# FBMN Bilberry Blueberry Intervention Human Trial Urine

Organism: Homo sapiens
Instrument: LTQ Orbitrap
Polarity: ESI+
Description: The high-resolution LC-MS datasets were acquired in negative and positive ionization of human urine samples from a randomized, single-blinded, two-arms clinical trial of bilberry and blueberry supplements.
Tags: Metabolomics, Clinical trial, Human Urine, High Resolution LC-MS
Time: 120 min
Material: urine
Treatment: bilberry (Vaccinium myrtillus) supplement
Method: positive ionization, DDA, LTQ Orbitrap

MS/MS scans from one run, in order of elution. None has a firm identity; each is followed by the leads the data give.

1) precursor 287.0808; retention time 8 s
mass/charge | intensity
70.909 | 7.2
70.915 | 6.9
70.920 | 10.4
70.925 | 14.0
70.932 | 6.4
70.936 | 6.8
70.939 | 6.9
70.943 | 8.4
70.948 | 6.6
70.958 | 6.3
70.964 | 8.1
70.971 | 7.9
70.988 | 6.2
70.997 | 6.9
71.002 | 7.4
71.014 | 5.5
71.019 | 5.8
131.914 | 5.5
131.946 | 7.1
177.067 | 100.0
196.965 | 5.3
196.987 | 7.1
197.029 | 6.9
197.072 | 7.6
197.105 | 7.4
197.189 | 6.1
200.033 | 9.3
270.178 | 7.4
Tentative composition C9H21O6P2+. A better scan would help confirm this. Estimated probability 0.72.
Ranked candidates for C9H20O6P2 [M+H]+: CCC1(COP(C)(=O)OC)COP(C)(=O)OC1: 0.24; something else: 0.76

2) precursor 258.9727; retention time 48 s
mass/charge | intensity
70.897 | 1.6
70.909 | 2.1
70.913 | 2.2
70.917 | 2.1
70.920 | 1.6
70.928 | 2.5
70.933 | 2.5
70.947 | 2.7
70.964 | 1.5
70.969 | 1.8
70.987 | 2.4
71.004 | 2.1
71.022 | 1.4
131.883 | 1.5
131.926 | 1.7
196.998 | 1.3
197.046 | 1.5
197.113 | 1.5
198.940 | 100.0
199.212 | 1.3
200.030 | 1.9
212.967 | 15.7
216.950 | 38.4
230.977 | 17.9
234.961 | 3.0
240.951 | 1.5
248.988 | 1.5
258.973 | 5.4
Reads as inorganic or metal-containing ion. Estimated probability 0.80.

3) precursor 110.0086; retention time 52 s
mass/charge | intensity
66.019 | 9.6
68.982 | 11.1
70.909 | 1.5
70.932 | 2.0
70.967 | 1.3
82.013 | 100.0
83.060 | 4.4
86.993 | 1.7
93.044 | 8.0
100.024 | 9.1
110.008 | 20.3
Likely magnesium adduct ion: MgC3H4NO2+. Estimated probability 0.71.

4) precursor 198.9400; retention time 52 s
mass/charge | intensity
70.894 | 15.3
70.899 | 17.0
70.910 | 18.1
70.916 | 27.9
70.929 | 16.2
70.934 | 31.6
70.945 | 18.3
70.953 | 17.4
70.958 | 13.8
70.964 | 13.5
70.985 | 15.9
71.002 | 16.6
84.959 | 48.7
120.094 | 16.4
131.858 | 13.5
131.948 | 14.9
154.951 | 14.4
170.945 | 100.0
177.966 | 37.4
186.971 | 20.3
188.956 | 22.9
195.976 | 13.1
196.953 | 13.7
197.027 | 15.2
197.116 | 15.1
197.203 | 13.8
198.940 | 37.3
Reads as inorganic or metal-containing ion. Estimated probability 0.65.

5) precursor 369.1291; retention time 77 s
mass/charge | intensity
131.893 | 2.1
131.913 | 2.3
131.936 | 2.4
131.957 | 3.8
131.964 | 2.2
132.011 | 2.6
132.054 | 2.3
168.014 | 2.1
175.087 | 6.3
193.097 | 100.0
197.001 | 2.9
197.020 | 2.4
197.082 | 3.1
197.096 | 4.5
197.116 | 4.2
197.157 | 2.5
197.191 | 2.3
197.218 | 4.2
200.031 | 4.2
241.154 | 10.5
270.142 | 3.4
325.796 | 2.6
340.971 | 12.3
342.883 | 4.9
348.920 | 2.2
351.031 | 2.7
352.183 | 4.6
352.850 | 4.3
Assigned ions: 197.096 C14H13O+, 193.097 C10H13N2O2+, 175.087 C10H11N2O+. Tentative composition C16H21N2O8+. Class: Organooxygen compounds. Estimated probability 0.63.
Ranked candidates for C16H20N2O8 [M+H]+: 3-hydroxycotinine glucuronide, CN1C(=O)C(OC2OC(C(=O)O)C(O)C(O)C2O)CC1c1cccnc1: 0.45; something else: 0.55

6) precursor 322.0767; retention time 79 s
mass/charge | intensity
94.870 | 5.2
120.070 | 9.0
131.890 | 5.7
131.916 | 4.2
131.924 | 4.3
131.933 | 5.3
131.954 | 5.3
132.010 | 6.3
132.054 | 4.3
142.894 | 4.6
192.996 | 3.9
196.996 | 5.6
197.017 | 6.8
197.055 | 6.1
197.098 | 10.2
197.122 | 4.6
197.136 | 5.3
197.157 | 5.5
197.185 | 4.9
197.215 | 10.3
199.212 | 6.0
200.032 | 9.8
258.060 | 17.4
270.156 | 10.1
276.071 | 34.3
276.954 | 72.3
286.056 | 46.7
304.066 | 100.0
Tentative composition C11H16NO10+. A better scan would help confirm this. Estimated probability 0.78.

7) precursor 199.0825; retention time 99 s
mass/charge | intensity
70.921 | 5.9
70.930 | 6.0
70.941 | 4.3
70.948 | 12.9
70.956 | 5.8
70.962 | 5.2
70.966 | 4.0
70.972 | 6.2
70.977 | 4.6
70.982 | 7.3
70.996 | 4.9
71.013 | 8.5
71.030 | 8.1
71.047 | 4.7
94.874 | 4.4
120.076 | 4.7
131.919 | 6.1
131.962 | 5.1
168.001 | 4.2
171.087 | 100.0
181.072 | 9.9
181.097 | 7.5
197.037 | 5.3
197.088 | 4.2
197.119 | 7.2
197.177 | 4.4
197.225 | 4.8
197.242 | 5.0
Fragment formulas: 181.072 C7H9N4O2+, 171.087 C6H11N4O2+, 71.013 C3H3O2+. Ion C7H11N4O3+, likely [M+H]+ of C7H10N4O3; structure open. Estimated probability 0.85.
Ranked candidates for C7H10N4O3 [M+H]+: 6-Amino-5-formamido-1,3-dimethyluracil, Cn1c(N)c(NC=O)c(=O)n(C)c1=O: 0.13; 6-Amino-5-(N-methylformylamino)-1-methyluracil, CN(C=O)c1c(N)n(C)c(=O)[nH]c1=O: 0.08; CN(C=O)c1c(N)[nH]c(=O)n(C)c1=O: 0.04; something else: 0.75

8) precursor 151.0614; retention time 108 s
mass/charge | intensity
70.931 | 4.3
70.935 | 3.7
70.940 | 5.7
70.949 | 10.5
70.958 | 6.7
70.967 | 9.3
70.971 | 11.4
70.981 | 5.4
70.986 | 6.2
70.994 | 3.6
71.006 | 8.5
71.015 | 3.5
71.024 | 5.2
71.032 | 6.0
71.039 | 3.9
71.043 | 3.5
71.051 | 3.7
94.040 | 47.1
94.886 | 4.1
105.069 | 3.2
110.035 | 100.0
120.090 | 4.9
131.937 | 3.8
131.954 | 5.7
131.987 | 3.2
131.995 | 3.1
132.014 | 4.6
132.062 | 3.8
The ion is C6H7N4O+. A better scan would help confirm this. Estimated probability 0.90.

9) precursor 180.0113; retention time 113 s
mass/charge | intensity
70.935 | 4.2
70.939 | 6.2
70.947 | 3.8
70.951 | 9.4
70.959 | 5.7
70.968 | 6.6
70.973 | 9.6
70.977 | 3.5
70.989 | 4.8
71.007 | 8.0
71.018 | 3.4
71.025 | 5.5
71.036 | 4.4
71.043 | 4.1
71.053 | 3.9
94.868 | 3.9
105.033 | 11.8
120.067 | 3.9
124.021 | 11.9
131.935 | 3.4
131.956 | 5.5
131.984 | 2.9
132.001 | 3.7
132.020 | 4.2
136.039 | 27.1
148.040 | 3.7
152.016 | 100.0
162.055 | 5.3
Ion C8H6NO2S+, likely [M+H]+ of C8H5NO2S; structure open. A better scan would help confirm this. Estimated probability 0.85.

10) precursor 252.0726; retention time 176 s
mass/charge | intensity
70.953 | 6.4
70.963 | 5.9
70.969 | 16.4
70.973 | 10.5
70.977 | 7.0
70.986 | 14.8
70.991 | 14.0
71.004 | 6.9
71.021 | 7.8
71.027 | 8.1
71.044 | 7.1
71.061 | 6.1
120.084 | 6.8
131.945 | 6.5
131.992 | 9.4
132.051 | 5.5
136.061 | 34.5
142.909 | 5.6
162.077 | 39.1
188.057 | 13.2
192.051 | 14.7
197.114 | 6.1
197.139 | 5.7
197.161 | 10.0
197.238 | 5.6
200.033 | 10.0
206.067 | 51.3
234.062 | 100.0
Ion C9H10N5O4+, likely [M+H]+ of C9H9N5O4; structure open. Estimated probability 0.77.
Ranked candidates for C9H9N5O4 [M+H]+: 2-(9H-purin-6-ylamino)butanedioic acid, O=C(O)CC(Nc1ncnc2[nH]cnc12)C(=O)O: 0.29; something else: 0.71

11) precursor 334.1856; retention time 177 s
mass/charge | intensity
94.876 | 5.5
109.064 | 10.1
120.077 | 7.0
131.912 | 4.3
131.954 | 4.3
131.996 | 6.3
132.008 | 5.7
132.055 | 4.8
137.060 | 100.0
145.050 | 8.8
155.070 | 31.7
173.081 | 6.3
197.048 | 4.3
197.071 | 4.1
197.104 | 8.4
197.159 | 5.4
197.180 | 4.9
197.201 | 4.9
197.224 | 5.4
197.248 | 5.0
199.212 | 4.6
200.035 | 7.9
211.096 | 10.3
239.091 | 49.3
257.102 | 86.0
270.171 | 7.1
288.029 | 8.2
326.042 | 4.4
Peaks explained: 257.102 C12H17O6+, 239.091 C12H15O5+, 137.060 C8H9O2+. Tentative composition C15H28NO7+. Estimated probability 0.73.

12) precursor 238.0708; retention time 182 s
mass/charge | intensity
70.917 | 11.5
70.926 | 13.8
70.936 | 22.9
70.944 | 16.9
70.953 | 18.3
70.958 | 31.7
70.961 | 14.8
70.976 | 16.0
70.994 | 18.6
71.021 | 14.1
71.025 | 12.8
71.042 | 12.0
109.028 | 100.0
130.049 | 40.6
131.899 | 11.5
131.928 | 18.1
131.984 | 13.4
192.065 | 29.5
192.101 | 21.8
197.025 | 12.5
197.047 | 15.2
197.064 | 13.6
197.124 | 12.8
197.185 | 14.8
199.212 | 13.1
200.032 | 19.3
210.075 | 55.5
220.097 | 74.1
The ion is C11H12NO5+. Some main peaks are unassigned, so the spectrum may be mixed.

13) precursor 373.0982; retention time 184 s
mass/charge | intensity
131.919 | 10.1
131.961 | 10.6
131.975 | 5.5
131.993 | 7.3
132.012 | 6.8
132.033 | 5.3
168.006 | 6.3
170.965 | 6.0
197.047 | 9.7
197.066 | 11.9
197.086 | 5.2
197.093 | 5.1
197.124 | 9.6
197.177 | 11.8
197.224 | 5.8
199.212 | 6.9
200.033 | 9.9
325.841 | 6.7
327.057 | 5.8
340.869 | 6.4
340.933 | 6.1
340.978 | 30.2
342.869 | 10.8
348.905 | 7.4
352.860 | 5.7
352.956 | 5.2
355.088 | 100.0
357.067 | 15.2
Losses from the precursor: H2O to 355.088, C6H8O6 to 197.066.

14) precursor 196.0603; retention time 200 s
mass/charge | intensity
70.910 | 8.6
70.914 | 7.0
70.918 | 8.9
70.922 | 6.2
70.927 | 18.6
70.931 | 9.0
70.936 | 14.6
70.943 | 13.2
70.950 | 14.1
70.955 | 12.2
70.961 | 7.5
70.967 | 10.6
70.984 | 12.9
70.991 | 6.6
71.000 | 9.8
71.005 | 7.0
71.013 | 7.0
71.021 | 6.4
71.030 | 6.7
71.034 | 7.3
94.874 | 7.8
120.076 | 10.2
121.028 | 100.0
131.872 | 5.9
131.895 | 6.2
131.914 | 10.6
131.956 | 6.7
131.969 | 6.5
Main product ions: 121.028 C7H5O2+, 71.013 C3H3O2+. The ion is C9H10NO4+. Some main peaks are unassigned, so the spectrum may be mixed.

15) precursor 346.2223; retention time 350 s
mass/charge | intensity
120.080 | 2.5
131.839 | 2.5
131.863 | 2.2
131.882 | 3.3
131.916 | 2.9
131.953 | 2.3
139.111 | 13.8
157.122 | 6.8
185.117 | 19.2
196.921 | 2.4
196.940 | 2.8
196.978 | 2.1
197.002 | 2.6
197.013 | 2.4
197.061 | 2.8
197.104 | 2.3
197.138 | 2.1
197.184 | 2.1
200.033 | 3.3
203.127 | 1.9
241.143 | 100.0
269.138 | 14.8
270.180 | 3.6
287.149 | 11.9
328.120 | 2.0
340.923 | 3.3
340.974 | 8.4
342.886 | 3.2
Ion C17H32NO6+, likely [M+NH4]+ of C17H28O6; structure open. Estimated probability 0.89.

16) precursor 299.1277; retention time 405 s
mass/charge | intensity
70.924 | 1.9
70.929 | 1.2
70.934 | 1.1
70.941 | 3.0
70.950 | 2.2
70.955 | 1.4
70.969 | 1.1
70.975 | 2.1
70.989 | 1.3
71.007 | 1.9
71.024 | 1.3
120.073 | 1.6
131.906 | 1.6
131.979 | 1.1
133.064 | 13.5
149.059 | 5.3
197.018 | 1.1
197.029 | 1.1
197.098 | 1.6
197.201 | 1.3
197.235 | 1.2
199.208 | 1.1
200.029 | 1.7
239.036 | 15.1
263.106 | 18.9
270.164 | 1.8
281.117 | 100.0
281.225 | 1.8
Ion C18H19O4+, likely [M+H]+ of C18H18O4; structure open. A better scan would help confirm this. Estimated probability 0.81.
Ranked candidates for C18H18O4 [M+H]+: Enterolactone, O=C1OCC(Cc2cccc(O)c2)C1Cc1cccc(O)c1: 0.19; something else: 0.81

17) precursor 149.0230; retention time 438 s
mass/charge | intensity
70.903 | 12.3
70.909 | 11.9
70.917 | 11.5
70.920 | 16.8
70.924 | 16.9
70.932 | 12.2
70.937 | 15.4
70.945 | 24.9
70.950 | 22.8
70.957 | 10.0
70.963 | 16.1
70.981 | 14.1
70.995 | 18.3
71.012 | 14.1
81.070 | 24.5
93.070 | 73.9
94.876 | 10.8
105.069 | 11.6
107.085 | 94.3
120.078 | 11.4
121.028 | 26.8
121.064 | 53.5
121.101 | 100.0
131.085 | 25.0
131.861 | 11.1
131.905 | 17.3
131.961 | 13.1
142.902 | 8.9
Tentative composition C8H5O3+. A better scan would help confirm this. Some main peaks are unassigned, so the spectrum may be mixed.

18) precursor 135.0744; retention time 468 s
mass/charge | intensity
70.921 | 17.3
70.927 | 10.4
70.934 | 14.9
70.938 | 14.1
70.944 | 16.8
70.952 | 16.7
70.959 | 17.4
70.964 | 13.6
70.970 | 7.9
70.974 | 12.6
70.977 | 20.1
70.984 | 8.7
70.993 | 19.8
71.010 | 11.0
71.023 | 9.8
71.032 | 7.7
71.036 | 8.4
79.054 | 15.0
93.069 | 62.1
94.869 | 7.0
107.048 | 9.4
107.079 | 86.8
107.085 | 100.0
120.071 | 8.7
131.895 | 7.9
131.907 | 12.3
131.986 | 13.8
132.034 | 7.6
Losses from the precursor: CO to 107.079.

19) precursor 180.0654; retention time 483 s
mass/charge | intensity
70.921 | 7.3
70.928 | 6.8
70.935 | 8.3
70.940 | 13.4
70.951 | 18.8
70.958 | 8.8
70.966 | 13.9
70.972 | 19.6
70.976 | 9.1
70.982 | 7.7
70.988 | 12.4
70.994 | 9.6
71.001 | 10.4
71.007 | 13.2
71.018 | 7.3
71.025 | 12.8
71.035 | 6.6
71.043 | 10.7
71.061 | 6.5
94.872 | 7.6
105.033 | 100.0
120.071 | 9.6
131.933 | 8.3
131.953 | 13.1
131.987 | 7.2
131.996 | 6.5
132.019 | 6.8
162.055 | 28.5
Tentatively Hippuric acid, O=C(O)CNC(=O)c1ccccc1 (C9H9NO3, [M+H]+).

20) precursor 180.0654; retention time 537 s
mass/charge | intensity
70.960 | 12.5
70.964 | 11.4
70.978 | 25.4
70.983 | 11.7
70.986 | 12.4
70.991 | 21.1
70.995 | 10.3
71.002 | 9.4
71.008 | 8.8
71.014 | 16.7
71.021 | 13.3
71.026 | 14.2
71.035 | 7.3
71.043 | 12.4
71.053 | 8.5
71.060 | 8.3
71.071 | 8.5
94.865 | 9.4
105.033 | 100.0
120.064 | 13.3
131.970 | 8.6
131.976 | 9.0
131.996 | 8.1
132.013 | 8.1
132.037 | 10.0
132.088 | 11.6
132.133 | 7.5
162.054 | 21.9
Assigned ions: 162.054 C9H8NO2+, 105.033 C7H5O+. Tentatively Hippuric acid, O=C(O)CNC(=O)c1ccccc1 (C9H9NO3, [M+H]+). Some main peaks are unassigned, so the spectrum may be mixed.

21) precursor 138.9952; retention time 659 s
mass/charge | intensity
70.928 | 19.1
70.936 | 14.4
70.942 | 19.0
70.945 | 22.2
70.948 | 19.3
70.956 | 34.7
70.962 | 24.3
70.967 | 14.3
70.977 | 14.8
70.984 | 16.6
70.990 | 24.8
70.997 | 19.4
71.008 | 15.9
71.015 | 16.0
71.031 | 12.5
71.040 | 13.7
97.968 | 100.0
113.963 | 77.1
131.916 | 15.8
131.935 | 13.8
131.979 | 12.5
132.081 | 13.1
Reads as inorganic or metal-containing ion. Estimated probability 0.80.
